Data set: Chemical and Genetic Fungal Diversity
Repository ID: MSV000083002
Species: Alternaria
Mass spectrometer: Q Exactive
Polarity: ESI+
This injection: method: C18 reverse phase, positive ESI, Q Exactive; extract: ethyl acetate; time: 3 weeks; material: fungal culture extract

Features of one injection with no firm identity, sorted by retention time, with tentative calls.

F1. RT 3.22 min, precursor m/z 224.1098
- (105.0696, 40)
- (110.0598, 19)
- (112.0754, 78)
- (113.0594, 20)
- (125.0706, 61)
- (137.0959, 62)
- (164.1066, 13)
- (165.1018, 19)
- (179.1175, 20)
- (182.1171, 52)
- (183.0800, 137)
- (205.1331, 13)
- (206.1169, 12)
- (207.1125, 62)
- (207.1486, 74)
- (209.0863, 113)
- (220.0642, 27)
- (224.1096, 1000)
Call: Fragments with one fitting formula: 164.1066 C10H14NO+, 137.0959 C9H13O+, 125.0706 C6H9N2O+, 112.0754 C6H10NO+, 110.0598 C6H8NO+, 105.0696 C8H9+. Formula: undetermined. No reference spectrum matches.

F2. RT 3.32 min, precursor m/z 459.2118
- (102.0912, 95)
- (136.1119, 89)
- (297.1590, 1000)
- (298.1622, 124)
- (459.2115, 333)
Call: Neutral losses: C6H10O5 to 297.1590. Fragments with one fitting formula: 136.1119 C9H14N+, 102.0912 C5H12NO+. Formula: undetermined. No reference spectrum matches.

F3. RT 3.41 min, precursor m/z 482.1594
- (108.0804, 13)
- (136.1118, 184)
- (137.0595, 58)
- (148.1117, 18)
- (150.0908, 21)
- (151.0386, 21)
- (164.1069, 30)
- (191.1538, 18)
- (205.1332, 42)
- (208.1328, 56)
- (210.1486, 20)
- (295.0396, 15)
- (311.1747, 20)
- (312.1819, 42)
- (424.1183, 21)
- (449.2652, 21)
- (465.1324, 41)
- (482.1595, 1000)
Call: Neutral losses: NH3 to 465.1324. Fragments with one fitting formula: 164.1069 C10H14NO+, 150.0908 C9H12NO+, 148.1117 C10H14N+, 137.0595 C8H9O2+, 136.1118 C9H14N+, 108.0804 C7H10N+. Formula: undetermined. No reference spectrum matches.

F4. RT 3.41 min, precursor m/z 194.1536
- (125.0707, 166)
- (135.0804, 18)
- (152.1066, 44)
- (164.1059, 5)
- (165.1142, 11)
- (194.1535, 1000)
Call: Likely formula C12H19NO ([M+H]+, ion C12H20NO+).

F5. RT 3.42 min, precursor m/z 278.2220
- (67.0542, 185) "C5H7+"
- (81.0698, 279) "C6H9+ (loss of C10H19N3O)"
- (95.0854, 254) "C7H11+ (loss of C9H17N3O)"
- (109.1010, 160) "C8H13+ (loss of C8H15N3O)"
- (112.0755, 197) "C6H10NO+ (loss of C10H18N2)"
- (114.0912, 171) "C6H12NO+ (loss of C10H16N2)"
- (137.1070, 1000) "C8H13N2+ (loss of C8H15NO)"
- (142.1224, 941) "C8H16NO+ (loss of C8H12N2)"
- (163.1227, 325) "C10H15N2+ (loss of C6H13NO)"
- (166.0495, 589)
- (217.0843, 171)
- (217.1699, 203) "C14H21N2+ (loss of C2H7NO)"
- (219.0649, 176)
- (233.0806, 290)
- (260.1646, 177)
- (260.2114, 404) "C16H26N3+ (loss of H2O)"
- (261.0753, 382)
- (278.2219, 383) "precursor"
Call: Best ion formula, uncertain: C16H28N3O+. Estimated probability 0.57.

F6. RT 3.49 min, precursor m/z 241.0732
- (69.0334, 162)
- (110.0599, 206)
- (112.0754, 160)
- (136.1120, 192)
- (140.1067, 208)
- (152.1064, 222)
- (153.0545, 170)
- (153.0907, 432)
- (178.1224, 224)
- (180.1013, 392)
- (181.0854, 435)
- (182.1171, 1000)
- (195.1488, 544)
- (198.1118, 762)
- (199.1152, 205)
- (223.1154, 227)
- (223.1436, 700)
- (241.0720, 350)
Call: Fragments with one fitting formula: 153.0907 C9H13O2+, 152.1064 C9H14NO+, 140.1067 C8H14NO+, 136.1120 C9H14N+, 112.0754 C6H10NO+, 110.0599 C6H8NO+, 69.0334 C4H5O+. Formula: undetermined. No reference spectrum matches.

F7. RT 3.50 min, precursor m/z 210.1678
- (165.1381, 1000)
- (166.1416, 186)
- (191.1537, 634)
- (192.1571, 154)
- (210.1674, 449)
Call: Likely formula C12H20N2O ([M+H]+, ion C12H21N2O+). The selected precursor is its M+1 isotope peak. Estimated probability 0.86.

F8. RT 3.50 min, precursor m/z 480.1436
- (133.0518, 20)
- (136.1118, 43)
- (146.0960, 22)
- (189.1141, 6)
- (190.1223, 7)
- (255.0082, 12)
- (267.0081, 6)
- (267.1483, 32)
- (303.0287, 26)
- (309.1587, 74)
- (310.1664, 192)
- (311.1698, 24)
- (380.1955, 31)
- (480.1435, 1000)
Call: Fragments with one fitting formula: 146.0960 C10H12N+, 136.1118 C9H14N+. Tentative formulas, best first: C23H28Cl2N3O4+ (93% of fragment height). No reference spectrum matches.
